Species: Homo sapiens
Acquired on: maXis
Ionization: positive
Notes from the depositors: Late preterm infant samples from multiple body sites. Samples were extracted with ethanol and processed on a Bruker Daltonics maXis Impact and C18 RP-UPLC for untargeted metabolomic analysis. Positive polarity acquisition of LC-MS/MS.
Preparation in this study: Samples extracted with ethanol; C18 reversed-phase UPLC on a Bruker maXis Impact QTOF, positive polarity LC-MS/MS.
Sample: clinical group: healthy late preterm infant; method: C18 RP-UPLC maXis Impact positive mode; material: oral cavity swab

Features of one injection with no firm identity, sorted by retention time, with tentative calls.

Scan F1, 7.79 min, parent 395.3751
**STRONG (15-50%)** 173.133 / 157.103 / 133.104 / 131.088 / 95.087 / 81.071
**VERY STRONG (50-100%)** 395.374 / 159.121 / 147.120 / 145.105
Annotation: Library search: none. Formula: undetermined. By mass alone: 95.087 C7H11+, 81.071 C6H9+.

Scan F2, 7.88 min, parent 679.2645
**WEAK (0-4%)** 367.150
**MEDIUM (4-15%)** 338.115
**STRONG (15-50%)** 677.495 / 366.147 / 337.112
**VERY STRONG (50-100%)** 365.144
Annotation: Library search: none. Tentative formulas, best first: C33H43O15+ (score 0.13, explains 85%).

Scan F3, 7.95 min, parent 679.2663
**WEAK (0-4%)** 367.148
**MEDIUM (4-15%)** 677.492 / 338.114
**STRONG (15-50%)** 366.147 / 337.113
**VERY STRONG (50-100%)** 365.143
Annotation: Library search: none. Tentative formulas, best first: C33H43O15+ (score 0.08, explains 88%).

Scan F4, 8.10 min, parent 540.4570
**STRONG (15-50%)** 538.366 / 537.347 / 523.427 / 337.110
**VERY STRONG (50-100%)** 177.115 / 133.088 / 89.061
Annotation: Best ion formula, uncertain: C32H62NO5+. This scan alone may not settle the call. Confidence 0.63.

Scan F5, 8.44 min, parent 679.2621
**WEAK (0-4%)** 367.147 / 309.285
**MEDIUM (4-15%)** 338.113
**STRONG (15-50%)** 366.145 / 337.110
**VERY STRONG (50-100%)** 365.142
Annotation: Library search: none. Tentative formulas, best first: C33H43O15+ (score 0.42, explains 91%).

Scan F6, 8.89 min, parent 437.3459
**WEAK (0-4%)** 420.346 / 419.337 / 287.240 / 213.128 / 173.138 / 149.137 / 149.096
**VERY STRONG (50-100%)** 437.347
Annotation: The ion is C30H45O2+. This scan alone may not settle the call.

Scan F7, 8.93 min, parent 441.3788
**WEAK (0-4%)** 438.350 / 423.367 [C30H47O+] / 233.193 [C16H25O+] / 191.182 / 121.102 [C9H13+]
**MEDIUM (4-15%)** 287.240 [C20H31O+] / 235.173 / 149.098 [C10H13O+] / 135.118 [C10H15+]
**VERY STRONG (50-100%)** 441.378 [C30H49O2+ (precursor)]
Annotation: Best ion formula, uncertain: C30H49O2+. This scan alone may not settle the call. Confidence 0.78.
Chance of each structure for C30H48O2 [M+H]+: 0.11 11-oxo-alpha-amyrin, CC1CCC2(C)CCC3(C)C(=CC(=O)C4C5(C)CCC(O)C(C)(C)C5CCC43C)C2C1C; 0.09 11-oxo-beta-amyrin, CC1(C)CCC2(C)CCC3(C)C(=CC(=O)C4C5(C)CCC(O)C(C)(C)C5CCC43C)C2C1; 0.80 something else

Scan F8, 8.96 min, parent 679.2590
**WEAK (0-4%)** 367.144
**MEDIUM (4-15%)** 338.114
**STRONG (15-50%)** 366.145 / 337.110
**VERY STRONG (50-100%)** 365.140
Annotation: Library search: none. Tentative formulas, best first: C31H44NaO15+ (score 0.11, explains 97%).

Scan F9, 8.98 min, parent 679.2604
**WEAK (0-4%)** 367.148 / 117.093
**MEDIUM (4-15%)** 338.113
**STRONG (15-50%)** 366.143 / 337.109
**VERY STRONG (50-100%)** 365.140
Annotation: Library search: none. Tentative formulas, best first: C33H43O15+ (score 0.50, explains 93%).

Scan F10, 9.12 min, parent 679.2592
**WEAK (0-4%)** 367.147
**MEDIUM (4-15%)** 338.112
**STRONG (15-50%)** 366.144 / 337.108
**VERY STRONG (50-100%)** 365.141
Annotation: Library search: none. Tentative formulas, best first: C33H43O15+ (score 0.40, explains 95%).

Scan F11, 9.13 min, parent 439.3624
**MEDIUM (4-15%)** 301.217 [C20H29O2+] / 287.241 / 233.192 [C16H25O+] / 233.154 [C15H21O2+] / 189.165 [C14H21+] / 163.150 [C12H19+] / 135.118 [C10H15+] / 135.084 / 93.073
**VERY STRONG (50-100%)** 439.359 [C30H47O2+ (precursor)]
Annotation: C30H47O2+; most likely C30H46O2 as [M+H]+. No structure assigned. This scan alone may not settle the call. Confidence 0.87.
Chance of each structure for C30H46O2 [M+H]+: 0.06 Olean-12-ene-3,11-dione, CC1(C)CCC2(C)CCC3(C)C(=CC(=O)C4C5(C)CCC(=O)C(C)(C)C5CCC43C)C2C1; 0.05 CC1CCC2(C)CCC3(C)C(=CC(=O)C4C5(C)CCC(=O)C(C)(C)C5CCC43C)C2C1C; 0.89 something else

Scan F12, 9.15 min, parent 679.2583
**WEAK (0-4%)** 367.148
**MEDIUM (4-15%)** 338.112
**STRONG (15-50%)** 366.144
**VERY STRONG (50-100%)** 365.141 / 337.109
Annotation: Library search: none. Tentative formulas, best first: C33H43O15+ (score 0.42, explains 100%); C31H44NaO15+ (score 0.09, explains 100%).

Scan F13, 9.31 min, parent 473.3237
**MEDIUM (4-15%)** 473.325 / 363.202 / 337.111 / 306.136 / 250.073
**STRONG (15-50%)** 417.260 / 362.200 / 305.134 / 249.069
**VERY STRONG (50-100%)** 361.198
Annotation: C29H46O3P+; most likely C29H45O3P as [M+H]+. No structure assigned.

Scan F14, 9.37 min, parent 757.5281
**WEAK (0-4%)** 621.423 / 563.378 / 505.339 / 389.254 / 186.127 / 184.077 [C12H10NO+] / 175.136 / 117.093
**MEDIUM (4-15%)** 447.295
**VERY STRONG (50-100%)** 757.527 [C42H75N2NaO6P+ (precursor)]
Annotation: Best ion formula, uncertain: C42H75N2NaO6P+. Another ion of the same compound would help confirm this. Confidence 0.86.

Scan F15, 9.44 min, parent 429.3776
**MEDIUM (4-15%)** 412.366 / 393.355 [C29H45+] / 159.117 [C12H15+] / 157.103 [C12H13+] / 123.119 [C9H15+] / 121.103 [C9H13+] / 109.101 [C8H13+]
**STRONG (15-50%)** 411.368 / 175.114 [C12H15O+]
**VERY STRONG (50-100%)** 429.377 [C29H49O2+ (precursor)]
Annotation: C29H49O2+; most likely C29H48O2 as [M+H]+. No structure assigned. Class: Steroids and steroid derivatives. This scan alone may not settle the call. Confidence 0.74.
Chance of each structure for C29H48O2 [M+H]+: 0.36 CCC(CCC(C)C1CCC2C3C(=O)C=C4CC(O)CCC4(C)C3CCC12C)C(C)C; 0.07 CCC(CCC(C)C1CCC2C3C(C=O)=C4CC(O)CCC4(C)C3CCC12C)C(C)C; 0.03 CCC(CCC(C)C1CCC2C3C(=O)C(=O)C4CCCCC4(C)C3CCC12C)C(C)C; 0.03 1alpha-Hydroxyvitamin D5, C=C1C(=CC=C2CCCC3(C)C2CCC3C(C)CCC(CC)C(C)C)CC(O)CC1O; 0.51 something else

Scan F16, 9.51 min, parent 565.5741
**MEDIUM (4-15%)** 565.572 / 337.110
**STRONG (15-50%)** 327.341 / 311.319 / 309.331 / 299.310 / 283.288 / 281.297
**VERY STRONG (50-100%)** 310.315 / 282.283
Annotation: The ion is C36H73N2O2+.

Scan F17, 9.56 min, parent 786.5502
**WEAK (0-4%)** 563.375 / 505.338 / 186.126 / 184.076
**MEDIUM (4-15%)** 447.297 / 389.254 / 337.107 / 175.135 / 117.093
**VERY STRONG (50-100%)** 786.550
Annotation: Best ion formula, uncertain: C44H78NNaO7P+. Another ion of the same compound would help confirm this.

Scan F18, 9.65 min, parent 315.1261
**WEAK (0-4%)** 149.020
**STRONG (15-50%)** 150.066 / 105.034 [C7H5O+]
**VERY STRONG (50-100%)** 149.062 [C9H9O2+]
Annotation: [M+H]+ of C18H18O5; probably Diethylene glycol dibenzoate, O=C(OCCOCCOC(=O)c1ccccc1)c1ccccc1 or a near isomer. Confidence 0.89.
Chance of each structure for C18H18O5 [M+H]+: 0.45 Diethylene glycol dibenzoate, O=C(OCCOCCOC(=O)c1ccccc1)c1ccccc1; 0.55 something else

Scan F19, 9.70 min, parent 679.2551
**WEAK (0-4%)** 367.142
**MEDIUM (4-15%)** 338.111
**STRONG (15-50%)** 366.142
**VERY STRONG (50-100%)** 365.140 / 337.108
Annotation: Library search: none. Tentative formulas, best first: C40H39O10+ (score 0.14, explains 100%).

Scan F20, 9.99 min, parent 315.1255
**WEAK (0-4%)** 313.365
**MEDIUM (4-15%)** 150.064
**STRONG (15-50%)** 105.034 [C7H5O+]
**VERY STRONG (50-100%)** 149.061 [C9H9O2+]
Annotation: [M+H]+ of C18H18O5; probably Diethylene glycol dibenzoate, O=C(OCCOCCOC(=O)c1ccccc1)c1ccccc1 or a near isomer. Confidence 0.89.
Chance of each structure for C18H18O5 [M+H]+: 0.45 Diethylene glycol dibenzoate, O=C(OCCOCCOC(=O)c1ccccc1)c1ccccc1; 0.55 something else

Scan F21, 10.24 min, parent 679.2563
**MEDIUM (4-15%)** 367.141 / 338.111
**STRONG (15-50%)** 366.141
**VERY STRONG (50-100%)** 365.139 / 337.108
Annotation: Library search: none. Tentative formulas, best first: C40H39O10+ (score 0.16, explains 97%).

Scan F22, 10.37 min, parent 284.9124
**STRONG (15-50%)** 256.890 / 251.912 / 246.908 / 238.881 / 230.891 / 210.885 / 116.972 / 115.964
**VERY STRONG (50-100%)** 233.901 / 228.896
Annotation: Reads as inorganic or metal-containing ion. Confidence 0.80.

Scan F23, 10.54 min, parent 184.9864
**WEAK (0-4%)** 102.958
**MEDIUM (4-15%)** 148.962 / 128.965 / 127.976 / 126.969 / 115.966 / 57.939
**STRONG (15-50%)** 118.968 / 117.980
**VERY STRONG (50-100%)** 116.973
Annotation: Reads as inorganic or metal-containing ion. Confidence 0.80.

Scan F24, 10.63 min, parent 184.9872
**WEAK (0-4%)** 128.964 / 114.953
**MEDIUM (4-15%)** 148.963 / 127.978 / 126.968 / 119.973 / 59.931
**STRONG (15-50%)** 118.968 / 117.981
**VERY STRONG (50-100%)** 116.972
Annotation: Reads as inorganic or metal-containing ion. Confidence 0.80.

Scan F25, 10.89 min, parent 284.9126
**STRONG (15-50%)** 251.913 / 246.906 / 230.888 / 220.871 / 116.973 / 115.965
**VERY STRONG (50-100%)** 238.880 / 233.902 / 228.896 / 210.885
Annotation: Reads as inorganic or metal-containing ion. Confidence 0.80.

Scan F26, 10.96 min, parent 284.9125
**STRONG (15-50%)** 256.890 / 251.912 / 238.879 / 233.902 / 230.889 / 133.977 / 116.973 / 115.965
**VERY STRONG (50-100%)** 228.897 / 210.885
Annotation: Reads as inorganic or metal-containing ion. Confidence 0.80.

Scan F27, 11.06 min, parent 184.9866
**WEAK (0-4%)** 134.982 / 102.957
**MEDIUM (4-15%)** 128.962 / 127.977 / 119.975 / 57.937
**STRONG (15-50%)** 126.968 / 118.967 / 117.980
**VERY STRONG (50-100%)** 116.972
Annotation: Reads as inorganic or metal-containing ion. Confidence 0.80.

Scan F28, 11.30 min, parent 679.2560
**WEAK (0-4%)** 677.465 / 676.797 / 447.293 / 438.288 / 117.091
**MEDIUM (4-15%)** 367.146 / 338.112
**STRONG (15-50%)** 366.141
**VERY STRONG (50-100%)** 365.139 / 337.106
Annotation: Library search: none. Tentative formulas, best first: C33H43O15+ (score 0.24, explains 88%).

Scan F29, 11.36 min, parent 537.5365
**MEDIUM (4-15%)** 471.796 / 354.815 / 318.794
**STRONG (15-50%)** 426.801 / 381.802 / 336.803 / 299.306 [C18H39N2O+] / 283.286 / 281.298 [C18H37N2+]
**VERY STRONG (50-100%)** 282.281 [C18H36NO+]
Annotation: Tentatively N-[2-(hexadecanoylamino)ethyl]hexadecanamide, CCCCCCCCCCCCCCCC(=O)NCCNC(=O)CCCCCCCCCCCCCCC or a related isomer (C34H68N2O2, [M+H]+). Confidence 0.66.
Chance of each structure for C34H68N2O2 [M+H]+: 0.66 N-[2-(hexadecanoylamino)ethyl]hexadecanamide, CCCCCCCCCCCCCCCC(=O)NCCNC(=O)CCCCCCCCCCCCCCC; 0.34 something else

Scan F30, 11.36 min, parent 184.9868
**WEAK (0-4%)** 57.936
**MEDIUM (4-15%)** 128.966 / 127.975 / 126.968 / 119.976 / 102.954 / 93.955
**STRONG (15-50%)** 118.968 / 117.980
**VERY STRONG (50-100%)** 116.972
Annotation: Reads as inorganic or metal-containing ion. Confidence 0.80.

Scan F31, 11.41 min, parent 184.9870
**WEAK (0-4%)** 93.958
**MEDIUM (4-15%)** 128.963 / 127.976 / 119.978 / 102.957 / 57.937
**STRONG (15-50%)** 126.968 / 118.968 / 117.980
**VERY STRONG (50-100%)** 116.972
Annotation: Reads as inorganic or metal-containing ion. Confidence 0.80.

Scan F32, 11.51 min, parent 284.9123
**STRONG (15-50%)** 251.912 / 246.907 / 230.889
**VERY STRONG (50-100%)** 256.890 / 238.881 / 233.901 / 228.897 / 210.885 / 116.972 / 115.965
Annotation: Reads as inorganic or metal-containing ion. Confidence 0.80.

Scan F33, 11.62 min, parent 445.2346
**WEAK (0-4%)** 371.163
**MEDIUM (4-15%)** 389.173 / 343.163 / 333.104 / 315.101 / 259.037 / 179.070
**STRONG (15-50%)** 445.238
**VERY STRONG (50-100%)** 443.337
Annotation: Best ion formula, uncertain: C20H39NaO7P+. Much of the strong signal is not assigned to this ion.

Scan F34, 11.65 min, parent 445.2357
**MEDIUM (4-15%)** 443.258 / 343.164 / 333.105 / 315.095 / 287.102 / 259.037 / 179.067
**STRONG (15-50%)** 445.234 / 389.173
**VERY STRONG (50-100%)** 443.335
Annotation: Best ion formula, uncertain: C20H39NaO7P+.
